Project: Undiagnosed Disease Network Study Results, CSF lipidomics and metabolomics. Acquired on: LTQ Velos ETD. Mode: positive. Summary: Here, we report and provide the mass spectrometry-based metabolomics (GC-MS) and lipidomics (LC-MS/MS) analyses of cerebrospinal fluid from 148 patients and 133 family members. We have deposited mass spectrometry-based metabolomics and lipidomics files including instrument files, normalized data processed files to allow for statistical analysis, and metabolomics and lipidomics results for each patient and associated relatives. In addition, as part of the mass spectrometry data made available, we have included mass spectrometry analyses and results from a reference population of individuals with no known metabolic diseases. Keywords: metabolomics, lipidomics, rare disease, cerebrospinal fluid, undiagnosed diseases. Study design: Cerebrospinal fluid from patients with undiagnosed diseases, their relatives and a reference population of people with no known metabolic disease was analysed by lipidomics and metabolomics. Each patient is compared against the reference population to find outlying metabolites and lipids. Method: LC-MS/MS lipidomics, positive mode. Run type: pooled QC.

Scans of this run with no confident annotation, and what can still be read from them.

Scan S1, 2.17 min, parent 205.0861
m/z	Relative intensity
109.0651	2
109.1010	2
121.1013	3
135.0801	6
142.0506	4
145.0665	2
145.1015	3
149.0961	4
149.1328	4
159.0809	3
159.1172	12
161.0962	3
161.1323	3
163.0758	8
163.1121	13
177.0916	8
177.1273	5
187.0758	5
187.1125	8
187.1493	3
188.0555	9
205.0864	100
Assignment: Tentative composition C12H13O3+. This scan alone may not settle the call.

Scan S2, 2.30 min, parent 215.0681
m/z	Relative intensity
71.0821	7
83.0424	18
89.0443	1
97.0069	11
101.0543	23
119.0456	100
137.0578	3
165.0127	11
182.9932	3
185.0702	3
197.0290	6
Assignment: Tentative composition C11H12NaO3+. This scan alone may not settle the call.

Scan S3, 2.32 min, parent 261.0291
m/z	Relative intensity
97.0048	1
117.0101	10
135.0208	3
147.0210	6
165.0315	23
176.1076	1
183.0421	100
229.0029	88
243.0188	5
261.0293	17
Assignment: Reads as metal adduct ion.

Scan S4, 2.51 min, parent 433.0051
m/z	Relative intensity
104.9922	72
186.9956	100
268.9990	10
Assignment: Probably not a sample metabolite as such: salt cluster ion, C10H15O10Na6+.

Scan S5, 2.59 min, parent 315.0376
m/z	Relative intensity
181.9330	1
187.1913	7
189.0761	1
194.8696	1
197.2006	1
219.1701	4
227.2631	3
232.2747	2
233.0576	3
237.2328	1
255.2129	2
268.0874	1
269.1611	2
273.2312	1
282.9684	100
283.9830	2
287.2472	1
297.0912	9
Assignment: Tentative composition C7H18NaO8P2+. This scan alone may not settle the call. Much of the strong signal is not assigned to this ion.

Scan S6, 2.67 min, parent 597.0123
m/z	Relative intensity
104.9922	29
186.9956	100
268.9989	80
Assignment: Probably not a sample metabolite as such: salt cluster ion, C14H21O14Na8+.

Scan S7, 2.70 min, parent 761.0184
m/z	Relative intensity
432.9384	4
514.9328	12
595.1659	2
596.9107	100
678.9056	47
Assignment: Probably not a sample metabolite as such: salt cluster ion, C18H27O18Na10+. This scan alone may not settle the call.

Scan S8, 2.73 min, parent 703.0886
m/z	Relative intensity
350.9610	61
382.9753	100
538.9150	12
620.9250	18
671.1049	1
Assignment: Ranked ion formulas (unconfirmed): C25H29NaO20P+ (score 0.21, explains 71%).

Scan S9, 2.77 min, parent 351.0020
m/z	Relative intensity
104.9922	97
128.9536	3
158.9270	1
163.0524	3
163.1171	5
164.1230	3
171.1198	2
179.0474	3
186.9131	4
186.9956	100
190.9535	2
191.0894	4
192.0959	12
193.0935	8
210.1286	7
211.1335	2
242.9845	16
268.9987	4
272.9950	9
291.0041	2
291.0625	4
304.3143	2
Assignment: Probably not a sample metabolite as such: salt cluster ion, C8H12O8Na5+. This scan alone may not settle the call.

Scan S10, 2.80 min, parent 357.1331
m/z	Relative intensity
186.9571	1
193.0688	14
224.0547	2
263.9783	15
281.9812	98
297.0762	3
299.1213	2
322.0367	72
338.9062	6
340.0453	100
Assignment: Ion formula C12H25N2O8S+; adduct and structure open. This scan alone may not settle the call. Much of the strong signal is not assigned to this ion.

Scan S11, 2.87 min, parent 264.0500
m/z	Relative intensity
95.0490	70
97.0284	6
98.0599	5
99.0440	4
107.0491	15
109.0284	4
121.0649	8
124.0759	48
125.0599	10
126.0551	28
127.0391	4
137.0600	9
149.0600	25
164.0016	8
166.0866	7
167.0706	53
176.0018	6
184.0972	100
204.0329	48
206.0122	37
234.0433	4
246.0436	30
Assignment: By mass alone: 167.0706 C9H11O3+, 137.0600 C8H9O2+, 126.0551 C6H8NO2+, 125.0599 C7H9O2+, 124.0759 C7H10NO+, 121.0649 C8H9O+, 107.0491 C7H7O+, 97.0284 C5H5O2+, 95.0490 C6H7O+.

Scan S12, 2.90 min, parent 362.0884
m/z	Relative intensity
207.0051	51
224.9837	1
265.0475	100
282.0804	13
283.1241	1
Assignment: Ion formula C12H21NNaO8S+; adduct and structure open. This scan alone may not settle the call. Much of the strong signal is not assigned to this ion.

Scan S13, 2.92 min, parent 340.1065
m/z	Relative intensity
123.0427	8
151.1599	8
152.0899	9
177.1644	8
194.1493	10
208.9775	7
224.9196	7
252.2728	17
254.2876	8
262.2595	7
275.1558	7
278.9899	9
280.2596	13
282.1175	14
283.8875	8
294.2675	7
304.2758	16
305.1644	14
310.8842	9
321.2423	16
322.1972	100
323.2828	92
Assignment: Tentative composition C12H22NO8S+. Another ion of the same compound would help confirm this.

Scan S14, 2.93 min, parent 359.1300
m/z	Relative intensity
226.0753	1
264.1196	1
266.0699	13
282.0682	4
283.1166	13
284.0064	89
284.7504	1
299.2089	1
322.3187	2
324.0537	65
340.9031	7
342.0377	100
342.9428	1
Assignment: Ion formula C12H25N2O8S+; adduct and structure open. What was isolated is the M+2 isotope of that ion.

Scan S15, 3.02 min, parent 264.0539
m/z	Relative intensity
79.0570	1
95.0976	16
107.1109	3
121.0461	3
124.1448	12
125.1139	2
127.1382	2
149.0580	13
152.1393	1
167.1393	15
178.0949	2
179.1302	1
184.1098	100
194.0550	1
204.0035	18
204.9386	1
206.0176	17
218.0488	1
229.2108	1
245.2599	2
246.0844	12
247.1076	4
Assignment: Tentative composition C9H14NO6S+. This scan alone may not settle the call. Much of the strong signal is not assigned to this ion.

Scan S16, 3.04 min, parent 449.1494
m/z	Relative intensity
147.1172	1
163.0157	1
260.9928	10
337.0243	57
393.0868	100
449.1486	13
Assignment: Ranked ion formulas (unconfirmed): C19H31O8P2+ (score 0.35, explains 100%). Losses from the precursor: C4H8 to 393.0868.

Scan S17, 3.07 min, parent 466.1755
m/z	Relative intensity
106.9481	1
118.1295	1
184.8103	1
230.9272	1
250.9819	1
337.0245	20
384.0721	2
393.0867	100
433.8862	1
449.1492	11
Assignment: Ranked ion formulas (unconfirmed): C28H24N3O4+ (score 0.65, explains 69%). Assuming C28H24N3O4+: fragments: 449.1492 C28H21N2O4+, 393.0867 C24H13N2O4+. Losses from the precursor: NH3 to 449.1492.

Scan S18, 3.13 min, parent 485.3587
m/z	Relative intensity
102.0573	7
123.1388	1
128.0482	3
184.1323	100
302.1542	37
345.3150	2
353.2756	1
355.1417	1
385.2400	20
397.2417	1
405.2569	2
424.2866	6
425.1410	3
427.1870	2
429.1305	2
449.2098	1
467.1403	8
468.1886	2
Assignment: Ion formula C26H49N2O6+; adduct and structure open. This scan alone may not settle the call.

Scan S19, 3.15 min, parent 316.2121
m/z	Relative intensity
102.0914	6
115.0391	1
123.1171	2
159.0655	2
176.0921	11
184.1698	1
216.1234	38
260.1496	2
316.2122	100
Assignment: Tentatively COC(=O)CCC(=O)OCCN1C(C)(C)CC(O)CC1(C)C (C16H29NO5, [M+H]+).
Peak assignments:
102.0914 C5H12NO+
123.1171 C9H15+
159.0655 C7H11O4+
176.0921 C7H14NO4+
216.1234 C10H18NO4+
260.1496 C12H22NO5+
316.2122 C16H30NO5+ precursor
Structure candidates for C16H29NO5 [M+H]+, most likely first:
COC(=O)CCC(=O)OCCN1C(C)(C)CC(O)CC1(C)C, p=65%
C=C(CC(=O)OC)OOCCN1C(C)(C)CC(O)CC1(C)C, p=6%
COC(=O)CCC(=O)OCCN1C(C)(C)CCC(O)C1(C)C, p=3%
other, p=26%

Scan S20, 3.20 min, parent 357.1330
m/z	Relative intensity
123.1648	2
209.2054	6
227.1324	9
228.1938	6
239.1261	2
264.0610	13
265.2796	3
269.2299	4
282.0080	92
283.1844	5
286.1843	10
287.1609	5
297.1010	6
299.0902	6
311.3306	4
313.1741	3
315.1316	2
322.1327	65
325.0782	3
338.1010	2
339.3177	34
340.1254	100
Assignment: Ion formula C12H25N2O8S+; adduct and structure open. This scan alone may not settle the call. Much of the strong signal is not assigned to this ion.

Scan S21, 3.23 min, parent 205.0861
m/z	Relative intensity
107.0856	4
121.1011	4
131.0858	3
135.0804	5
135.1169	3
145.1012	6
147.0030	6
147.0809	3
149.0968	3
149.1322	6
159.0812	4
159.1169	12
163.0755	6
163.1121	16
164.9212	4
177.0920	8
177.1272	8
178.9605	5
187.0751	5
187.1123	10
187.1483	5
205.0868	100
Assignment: Tentative composition C12H13O3+. This scan alone may not settle the call.

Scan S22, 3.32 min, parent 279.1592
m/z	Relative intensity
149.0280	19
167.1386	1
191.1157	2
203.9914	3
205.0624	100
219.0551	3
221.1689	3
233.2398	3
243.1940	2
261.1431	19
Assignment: Ion formula C16H23O4+; adduct and structure open. This scan alone may not settle the call. Much of the strong signal is not assigned to this ion.
